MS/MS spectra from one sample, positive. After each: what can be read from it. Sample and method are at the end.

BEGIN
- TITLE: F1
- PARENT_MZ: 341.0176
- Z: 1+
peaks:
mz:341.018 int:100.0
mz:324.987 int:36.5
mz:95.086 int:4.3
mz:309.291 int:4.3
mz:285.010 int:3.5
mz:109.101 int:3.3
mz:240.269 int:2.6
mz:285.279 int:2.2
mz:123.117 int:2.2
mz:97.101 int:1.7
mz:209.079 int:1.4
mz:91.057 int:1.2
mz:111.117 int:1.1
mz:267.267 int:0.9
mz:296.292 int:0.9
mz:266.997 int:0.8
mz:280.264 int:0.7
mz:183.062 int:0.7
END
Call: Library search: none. Formula candidates: C10H15O9P2+ (score 0.18, explains 50%). Low-mass fragments fit 123.117 C9H15+, 109.101 C8H13+, 95.086 C7H11+. RT 26.5 min.

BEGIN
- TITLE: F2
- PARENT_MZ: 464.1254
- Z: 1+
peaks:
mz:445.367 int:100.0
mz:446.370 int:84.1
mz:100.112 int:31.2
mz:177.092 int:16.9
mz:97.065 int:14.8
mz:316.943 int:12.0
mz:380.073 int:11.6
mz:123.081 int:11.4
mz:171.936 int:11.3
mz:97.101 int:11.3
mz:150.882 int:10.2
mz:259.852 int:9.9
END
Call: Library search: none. Formula: undetermined. Low-mass fragments fit 123.081 C8H11O+, 100.112 C6H14N+, 97.101 C7H13+, 97.065 C6H9O+. RT 27.0 min.

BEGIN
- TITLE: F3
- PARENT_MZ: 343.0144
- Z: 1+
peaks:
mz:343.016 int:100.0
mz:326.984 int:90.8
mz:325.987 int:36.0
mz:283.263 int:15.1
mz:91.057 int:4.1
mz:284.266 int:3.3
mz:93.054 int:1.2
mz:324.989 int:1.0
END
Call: Reads as inorganic or metal-containing ion. This scan alone may not settle the call. Estimated probability 0.76. RT 25.6 min.

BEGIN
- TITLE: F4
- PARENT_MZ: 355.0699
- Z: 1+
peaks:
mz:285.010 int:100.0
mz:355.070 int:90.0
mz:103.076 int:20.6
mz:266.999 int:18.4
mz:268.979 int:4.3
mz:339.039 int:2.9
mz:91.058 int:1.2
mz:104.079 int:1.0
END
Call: Reads as siloxane background ion. Estimated probability 0.95. RT 27.2 min.

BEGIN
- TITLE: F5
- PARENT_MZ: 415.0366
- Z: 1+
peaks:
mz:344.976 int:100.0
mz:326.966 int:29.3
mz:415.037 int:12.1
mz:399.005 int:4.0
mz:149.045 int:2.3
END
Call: Reads as inorganic or metal-containing ion. Estimated probability 0.80. RT 26.4 min.

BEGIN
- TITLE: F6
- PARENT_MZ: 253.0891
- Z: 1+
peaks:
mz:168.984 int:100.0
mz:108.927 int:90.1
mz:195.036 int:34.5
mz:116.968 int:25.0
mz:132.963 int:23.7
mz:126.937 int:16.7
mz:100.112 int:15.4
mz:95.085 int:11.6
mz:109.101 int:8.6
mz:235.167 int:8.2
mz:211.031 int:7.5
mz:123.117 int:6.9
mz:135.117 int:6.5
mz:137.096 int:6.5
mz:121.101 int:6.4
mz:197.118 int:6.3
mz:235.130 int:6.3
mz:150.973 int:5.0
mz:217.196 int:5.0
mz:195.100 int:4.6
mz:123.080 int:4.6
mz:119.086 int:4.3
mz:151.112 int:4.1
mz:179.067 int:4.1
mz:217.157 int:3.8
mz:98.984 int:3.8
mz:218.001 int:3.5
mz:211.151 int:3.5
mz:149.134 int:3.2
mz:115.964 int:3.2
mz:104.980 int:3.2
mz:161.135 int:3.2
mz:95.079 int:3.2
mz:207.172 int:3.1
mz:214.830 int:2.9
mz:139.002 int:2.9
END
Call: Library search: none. Formula: undetermined. Low-mass fragments fit 137.096 C9H13O+, 135.117 C10H15+, 123.117 C9H15+, 121.101 C9H13+, 109.101 C8H13+, 95.085 C7H11+. RT 26.0 min.

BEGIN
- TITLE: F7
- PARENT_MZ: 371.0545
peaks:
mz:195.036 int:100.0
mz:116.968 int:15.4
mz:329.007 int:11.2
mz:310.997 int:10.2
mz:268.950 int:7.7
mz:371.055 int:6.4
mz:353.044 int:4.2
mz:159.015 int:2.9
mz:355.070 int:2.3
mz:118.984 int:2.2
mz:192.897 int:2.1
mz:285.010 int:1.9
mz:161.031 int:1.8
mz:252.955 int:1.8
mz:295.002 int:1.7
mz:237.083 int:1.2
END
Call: Reads as metal adduct ion. Estimated probability 0.78. RT 26.6 min.

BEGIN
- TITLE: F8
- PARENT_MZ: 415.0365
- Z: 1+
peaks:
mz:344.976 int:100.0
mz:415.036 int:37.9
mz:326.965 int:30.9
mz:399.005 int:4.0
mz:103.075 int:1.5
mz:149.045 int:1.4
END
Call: Reads as inorganic or metal-containing ion. Estimated probability 0.80. RT 27.5 min.

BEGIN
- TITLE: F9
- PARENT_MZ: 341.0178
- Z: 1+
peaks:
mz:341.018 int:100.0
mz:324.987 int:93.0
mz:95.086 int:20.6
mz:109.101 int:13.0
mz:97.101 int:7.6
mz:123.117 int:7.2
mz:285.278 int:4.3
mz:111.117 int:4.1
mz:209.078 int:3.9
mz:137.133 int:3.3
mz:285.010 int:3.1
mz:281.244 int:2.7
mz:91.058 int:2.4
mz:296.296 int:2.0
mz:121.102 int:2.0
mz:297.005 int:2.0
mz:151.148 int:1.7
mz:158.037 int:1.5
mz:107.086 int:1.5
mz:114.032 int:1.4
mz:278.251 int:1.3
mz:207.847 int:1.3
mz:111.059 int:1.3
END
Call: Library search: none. Formula candidates: C10H15O9P2+ (score 0.25, explains 65%). Low-mass fragments fit 123.117 C9H15+, 109.101 C8H13+, 97.101 C7H13+, 95.086 C7H11+. RT 27.6 min.

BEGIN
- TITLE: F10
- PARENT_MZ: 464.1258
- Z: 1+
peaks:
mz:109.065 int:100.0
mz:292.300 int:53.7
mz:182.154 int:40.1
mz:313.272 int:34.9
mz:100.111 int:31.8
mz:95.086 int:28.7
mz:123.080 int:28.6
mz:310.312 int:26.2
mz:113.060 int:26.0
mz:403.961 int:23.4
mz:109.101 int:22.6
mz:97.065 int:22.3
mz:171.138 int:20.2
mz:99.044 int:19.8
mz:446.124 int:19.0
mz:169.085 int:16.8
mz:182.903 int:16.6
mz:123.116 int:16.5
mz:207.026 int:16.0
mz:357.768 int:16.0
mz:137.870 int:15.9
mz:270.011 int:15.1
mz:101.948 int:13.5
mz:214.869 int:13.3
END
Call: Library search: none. Formula: undetermined. Low-mass fragments fit 171.138 C10H19O2+, 113.060 C6H9O2+, 109.101 C8H13+, 109.065 C7H9O+, 99.044 C5H7O2+, 97.065 C6H9O+, 95.086 C7H11+. RT 25.6 min.

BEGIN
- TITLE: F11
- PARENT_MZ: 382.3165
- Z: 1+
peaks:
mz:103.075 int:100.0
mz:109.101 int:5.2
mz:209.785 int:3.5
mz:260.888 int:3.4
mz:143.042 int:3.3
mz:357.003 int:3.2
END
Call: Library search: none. Formula: undetermined. Low-mass fragments fit 109.101 C8H13+, 103.075 C5H11O2+. RT 26.5 min.

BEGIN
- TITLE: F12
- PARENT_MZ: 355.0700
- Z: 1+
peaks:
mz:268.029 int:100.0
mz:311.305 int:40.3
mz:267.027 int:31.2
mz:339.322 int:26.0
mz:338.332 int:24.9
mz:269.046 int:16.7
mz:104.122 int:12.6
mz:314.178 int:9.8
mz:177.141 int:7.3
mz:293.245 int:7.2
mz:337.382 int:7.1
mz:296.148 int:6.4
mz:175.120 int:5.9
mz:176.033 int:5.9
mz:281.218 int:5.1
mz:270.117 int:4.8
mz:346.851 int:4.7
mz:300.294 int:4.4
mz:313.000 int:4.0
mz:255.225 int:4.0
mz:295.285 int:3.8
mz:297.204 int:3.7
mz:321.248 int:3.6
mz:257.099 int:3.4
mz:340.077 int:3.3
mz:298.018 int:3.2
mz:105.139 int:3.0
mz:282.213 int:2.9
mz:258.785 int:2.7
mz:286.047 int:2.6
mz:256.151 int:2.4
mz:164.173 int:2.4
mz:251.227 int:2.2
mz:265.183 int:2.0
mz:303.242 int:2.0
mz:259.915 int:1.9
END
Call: Reads as siloxane background ion. This scan alone may not settle the call. Estimated probability 0.93. RT 27.1 min.

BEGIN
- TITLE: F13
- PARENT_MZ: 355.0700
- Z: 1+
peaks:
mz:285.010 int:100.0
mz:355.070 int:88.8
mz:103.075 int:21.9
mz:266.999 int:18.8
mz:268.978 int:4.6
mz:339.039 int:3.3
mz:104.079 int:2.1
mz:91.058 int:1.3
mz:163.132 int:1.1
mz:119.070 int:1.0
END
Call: Reads as siloxane background ion. Estimated probability 0.95. RT 25.6 min.

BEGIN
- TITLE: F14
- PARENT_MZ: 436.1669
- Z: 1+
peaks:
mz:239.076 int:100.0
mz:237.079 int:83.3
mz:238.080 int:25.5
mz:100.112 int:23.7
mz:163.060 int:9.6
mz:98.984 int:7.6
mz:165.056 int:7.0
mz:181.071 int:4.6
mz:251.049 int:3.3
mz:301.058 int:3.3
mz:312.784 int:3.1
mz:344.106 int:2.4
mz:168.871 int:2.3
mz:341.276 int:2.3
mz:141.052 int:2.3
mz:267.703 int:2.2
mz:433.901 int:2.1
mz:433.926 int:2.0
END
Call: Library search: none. Formula: undetermined. Low-mass fragments fit 163.060 C6H11O5+, 100.112 C6H14N+. RT 27.6 min.

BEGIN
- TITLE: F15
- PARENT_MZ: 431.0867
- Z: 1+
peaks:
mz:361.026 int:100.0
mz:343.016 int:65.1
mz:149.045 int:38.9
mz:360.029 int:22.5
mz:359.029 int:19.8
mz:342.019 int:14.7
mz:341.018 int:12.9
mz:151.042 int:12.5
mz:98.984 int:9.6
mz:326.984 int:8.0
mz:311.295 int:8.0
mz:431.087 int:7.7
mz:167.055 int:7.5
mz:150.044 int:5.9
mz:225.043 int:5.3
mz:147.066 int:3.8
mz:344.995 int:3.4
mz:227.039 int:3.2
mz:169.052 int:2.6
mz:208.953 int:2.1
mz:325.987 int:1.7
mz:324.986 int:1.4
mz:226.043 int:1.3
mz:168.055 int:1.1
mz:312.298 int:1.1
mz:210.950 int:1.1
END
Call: Reads as metal adduct ion. Estimated probability 0.54. RT 25.6 min.

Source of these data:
Organism or sample type: Mus musculus
MS platform: LTQ Orbitrap Velos Pro
Preparation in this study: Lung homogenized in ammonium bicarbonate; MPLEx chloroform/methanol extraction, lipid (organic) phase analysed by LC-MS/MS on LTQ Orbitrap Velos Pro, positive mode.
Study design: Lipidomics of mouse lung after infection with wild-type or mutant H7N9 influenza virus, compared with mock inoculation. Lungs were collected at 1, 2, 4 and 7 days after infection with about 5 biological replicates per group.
Sample: time: 4 days; method: lipidomics LC-MS/MS positive mode, LTQ Orbitrap Velos Pro; material: lung
Study: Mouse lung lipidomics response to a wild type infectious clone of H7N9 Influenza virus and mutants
Keywords: omics, lipidomics, H7N9
MassIVE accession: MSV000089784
